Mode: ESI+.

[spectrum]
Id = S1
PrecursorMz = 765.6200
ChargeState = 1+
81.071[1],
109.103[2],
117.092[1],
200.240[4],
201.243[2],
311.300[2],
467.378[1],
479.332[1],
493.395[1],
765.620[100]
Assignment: Ion formula probably C44H86NaO8+. This ion alone may not settle the call. Retention time: 7.4 min.

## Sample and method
Acquired on: Q Exactive
Run type: blank
Title: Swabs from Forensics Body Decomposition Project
Keywords: Corpse, Swab, Decomposition
